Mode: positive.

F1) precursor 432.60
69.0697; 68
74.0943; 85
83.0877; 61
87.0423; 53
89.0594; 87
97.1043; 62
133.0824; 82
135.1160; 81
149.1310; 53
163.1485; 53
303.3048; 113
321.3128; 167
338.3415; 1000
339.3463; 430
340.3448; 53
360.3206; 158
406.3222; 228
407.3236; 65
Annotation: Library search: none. Formula: undetermined. Low-mass fragments fit 163.1485 C12H19+, 89.0594 C4H9O2+, 69.0697 C5H9+. tR 1004 s.

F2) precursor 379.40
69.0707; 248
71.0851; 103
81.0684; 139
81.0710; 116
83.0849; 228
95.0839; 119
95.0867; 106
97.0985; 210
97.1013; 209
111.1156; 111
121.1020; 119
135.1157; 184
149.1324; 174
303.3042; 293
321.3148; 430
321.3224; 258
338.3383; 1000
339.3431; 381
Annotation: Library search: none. Formula: undetermined. Low-mass fragments fit 149.1324 C11H17+, 97.1013 C7H13+. tR 1003 s.

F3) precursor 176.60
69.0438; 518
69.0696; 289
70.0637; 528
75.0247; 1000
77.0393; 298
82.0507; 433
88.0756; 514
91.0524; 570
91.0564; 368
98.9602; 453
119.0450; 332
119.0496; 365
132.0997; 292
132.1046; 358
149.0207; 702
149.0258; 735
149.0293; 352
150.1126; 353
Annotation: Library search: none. Formula: undetermined. tR 1007 s.

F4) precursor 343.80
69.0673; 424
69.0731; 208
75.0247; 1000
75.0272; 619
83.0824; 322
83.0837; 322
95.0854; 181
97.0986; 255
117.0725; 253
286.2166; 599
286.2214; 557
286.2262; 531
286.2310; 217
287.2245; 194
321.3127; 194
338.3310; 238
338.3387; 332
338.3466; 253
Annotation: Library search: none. Formula: undetermined. Low-mass fragments fit 95.0854 C7H11+. tR 1008 s.

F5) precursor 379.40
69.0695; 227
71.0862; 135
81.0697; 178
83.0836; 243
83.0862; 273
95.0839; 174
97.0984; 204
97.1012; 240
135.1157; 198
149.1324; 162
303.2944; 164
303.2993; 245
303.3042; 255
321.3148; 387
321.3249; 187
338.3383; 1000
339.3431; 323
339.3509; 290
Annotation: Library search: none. Formula: undetermined. Low-mass fragments fit 149.1324 C11H17+, 97.1012 C7H13+, 81.0697 C6H9+, 69.0695 C5H9+. tR 1003 s.

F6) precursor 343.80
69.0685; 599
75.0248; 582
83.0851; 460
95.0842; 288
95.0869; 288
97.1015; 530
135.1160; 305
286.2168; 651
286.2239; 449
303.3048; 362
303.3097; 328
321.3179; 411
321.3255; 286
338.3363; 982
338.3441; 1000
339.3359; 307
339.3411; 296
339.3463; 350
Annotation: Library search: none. Formula: undetermined. Low-mass fragments fit 97.1015 C7H13+. tR 1004 s.

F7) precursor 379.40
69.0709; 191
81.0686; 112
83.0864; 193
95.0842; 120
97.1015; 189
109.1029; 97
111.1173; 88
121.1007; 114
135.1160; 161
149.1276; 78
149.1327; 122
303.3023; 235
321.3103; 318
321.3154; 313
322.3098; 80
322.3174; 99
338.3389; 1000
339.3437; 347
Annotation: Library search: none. Formula: undetermined. Low-mass fragments fit 149.1327 C11H17+, 111.1173 C8H15+, 97.1015 C7H13+. tR 1004 s.

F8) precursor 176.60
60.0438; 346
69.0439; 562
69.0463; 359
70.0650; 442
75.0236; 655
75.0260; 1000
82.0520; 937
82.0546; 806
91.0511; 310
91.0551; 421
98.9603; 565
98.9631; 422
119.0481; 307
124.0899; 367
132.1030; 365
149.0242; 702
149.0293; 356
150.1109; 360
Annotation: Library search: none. Formula: undetermined. tR 1001 s.

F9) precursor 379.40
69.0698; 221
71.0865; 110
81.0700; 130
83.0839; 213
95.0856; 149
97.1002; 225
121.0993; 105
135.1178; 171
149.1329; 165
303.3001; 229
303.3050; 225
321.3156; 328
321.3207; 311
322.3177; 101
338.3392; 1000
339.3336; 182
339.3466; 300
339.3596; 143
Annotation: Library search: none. Formula: undetermined. Low-mass fragments fit 149.1329 C11H17+, 95.0856 C7H11+, 81.0700 C6H9+, 69.0698 C5H9+. tR 1005 s.

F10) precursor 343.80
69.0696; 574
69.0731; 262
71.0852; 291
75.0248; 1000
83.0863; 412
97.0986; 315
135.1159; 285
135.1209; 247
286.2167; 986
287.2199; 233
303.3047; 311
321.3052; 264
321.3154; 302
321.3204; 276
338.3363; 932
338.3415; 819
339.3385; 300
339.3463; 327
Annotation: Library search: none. Formula: undetermined. Low-mass fragments fit 71.0852 C5H11+, 69.0696 C5H9+. tR 1006 s.

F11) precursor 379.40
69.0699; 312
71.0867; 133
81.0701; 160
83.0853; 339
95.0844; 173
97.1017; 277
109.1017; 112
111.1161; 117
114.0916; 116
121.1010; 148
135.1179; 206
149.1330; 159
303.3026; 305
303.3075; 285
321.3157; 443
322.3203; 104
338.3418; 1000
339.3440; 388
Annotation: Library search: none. Formula: undetermined. Low-mass fragments fit 149.1330 C11H17+, 121.1010 C9H13+, 114.0916 C6H12NO+, 109.1017 C8H13+, 83.0853 C6H11+, 81.0701 C6H9+, 69.0699 C5H9+. tR 1001 s.

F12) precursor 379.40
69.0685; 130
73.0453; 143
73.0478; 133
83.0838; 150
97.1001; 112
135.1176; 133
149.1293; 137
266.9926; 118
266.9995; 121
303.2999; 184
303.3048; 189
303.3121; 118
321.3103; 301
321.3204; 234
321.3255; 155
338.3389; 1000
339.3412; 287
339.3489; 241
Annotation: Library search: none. Formula: undetermined. tR 1007 s.

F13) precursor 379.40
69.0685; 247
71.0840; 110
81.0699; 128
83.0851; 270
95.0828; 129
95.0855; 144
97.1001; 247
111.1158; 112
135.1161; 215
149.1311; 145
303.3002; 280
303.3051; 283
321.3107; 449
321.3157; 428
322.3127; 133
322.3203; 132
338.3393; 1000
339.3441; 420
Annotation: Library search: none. Formula: undetermined. Low-mass fragments fit 95.0855 C7H11+, 81.0699 C6H9+. tR 1000 s.

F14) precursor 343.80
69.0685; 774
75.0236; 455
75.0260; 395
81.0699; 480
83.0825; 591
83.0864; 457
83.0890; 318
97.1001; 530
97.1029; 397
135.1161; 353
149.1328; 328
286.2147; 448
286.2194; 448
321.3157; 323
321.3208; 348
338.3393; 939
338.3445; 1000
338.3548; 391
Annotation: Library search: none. Formula: undetermined. Low-mass fragments fit 81.0699 C6H9+. tR 1000 s.

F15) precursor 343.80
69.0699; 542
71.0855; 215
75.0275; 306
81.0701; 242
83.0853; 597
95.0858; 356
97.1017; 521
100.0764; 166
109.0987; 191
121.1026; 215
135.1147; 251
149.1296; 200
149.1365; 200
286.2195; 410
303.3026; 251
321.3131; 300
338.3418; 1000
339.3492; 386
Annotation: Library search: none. Formula: undetermined. Low-mass fragments fit 95.0858 C7H11+, 83.0853 C6H11+, 81.0701 C6H9+, 71.0855 C5H11+, 69.0699 C5H9+. tR 1001 s.

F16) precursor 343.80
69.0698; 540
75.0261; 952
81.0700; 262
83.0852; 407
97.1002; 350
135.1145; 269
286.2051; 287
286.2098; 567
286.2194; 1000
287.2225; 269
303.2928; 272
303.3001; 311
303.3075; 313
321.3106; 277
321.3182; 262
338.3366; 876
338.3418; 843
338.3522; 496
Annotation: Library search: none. Formula: undetermined. Low-mass fragments fit 83.0852 C6H11+, 81.0700 C6H9+, 69.0698 C5H9+. tR 1005 s.

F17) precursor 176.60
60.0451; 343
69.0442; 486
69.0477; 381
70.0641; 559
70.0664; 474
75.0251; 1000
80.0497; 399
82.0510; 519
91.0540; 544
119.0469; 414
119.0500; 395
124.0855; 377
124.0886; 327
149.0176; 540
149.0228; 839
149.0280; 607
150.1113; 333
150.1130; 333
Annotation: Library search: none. Formula: undetermined. tR 1000 s.

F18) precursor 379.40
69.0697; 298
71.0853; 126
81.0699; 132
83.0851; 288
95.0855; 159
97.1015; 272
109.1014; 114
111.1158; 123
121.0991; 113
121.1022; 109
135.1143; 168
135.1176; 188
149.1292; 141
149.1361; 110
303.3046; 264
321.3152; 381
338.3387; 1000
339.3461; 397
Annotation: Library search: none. Formula: undetermined. Low-mass fragments fit 109.1014 C8H13+, 97.1015 C7H13+, 95.0855 C7H11+, 81.0699 C6H9+, 71.0853 C5H11+, 69.0697 C5H9+. tR 1002 s.

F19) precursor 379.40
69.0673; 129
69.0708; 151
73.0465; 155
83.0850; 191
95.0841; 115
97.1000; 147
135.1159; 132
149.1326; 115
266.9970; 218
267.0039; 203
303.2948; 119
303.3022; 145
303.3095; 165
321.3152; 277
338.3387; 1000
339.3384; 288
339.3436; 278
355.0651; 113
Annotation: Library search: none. Formula: undetermined. Low-mass fragments fit 149.1326 C11H17+. tR 1008 s.

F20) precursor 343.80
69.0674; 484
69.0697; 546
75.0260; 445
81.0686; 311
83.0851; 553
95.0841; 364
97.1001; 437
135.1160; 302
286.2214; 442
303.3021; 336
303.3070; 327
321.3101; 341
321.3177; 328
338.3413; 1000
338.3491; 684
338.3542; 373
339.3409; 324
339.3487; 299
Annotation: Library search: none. Formula: undetermined. Low-mass fragments fit 69.0697 C5H9+. tR 1002 s.

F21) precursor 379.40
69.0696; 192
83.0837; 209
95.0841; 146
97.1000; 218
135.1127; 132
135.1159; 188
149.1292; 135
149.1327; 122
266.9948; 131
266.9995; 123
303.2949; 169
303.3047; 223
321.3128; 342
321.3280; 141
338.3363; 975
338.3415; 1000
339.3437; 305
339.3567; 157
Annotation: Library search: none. Formula: undetermined. Low-mass fragments fit 149.1327 C11H17+, 135.1127 C5H15N2O2+, 69.0696 C5H9+. tR 1006 s.

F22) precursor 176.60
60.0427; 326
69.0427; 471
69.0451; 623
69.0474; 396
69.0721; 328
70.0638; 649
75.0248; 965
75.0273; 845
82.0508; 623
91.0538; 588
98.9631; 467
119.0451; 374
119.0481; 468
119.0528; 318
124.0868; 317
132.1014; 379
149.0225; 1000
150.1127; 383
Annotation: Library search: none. Formula: undetermined. tR 1004 s.

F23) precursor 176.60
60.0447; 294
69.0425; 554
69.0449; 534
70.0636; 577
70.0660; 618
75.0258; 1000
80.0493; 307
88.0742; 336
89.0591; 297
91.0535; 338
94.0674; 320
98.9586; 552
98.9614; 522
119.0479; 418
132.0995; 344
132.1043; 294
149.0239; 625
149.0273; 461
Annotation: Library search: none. Formula: undetermined. tR 1003 s.

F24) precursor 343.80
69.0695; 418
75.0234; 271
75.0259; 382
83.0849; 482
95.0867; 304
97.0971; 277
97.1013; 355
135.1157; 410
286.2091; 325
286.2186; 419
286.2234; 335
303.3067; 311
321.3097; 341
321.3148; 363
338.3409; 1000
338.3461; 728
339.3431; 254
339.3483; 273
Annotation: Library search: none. Formula: undetermined. Low-mass fragments fit 97.1013 C7H13+, 69.0695 C5H9+. tR 1002 s.

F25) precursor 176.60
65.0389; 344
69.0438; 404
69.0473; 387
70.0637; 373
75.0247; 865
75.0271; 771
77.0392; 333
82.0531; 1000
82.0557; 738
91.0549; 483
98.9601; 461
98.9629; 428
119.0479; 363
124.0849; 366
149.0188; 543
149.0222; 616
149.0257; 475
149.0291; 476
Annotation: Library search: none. Formula: undetermined. tR 1002 s.

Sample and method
This injection: method: in-house method, reversed-phase LC-HRMS; run type: blank
